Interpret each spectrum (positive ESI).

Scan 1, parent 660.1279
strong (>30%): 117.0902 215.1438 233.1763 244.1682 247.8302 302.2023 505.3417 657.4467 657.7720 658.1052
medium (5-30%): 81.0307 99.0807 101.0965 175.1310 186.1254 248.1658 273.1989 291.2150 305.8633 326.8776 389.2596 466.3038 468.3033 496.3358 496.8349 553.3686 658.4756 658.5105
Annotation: By mass alone: 101.0965 C6H13O+, 99.0807 C6H11O+. Eluted at 9.9 min.

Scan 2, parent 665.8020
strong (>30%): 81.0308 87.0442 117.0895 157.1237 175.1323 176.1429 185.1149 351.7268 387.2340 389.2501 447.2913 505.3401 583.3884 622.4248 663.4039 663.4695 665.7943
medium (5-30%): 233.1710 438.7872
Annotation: Reads as inorganic or metal-containing ion. A better scan would help confirm this. Eluted at 9.9 min.

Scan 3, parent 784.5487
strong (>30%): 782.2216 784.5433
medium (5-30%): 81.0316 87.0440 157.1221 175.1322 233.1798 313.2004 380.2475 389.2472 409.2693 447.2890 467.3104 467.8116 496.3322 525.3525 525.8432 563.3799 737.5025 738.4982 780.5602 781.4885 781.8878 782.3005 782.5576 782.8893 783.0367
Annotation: Tentative composition C43H79NO9P+. Eluted at 10.0 min.

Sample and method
Organism: Homo sapiens
Mass spectrometer: maXis
Preparation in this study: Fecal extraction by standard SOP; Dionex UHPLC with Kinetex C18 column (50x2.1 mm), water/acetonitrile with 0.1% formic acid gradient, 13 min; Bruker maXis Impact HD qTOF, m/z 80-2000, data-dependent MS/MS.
Material: feces
Data set: Danone fermentation study
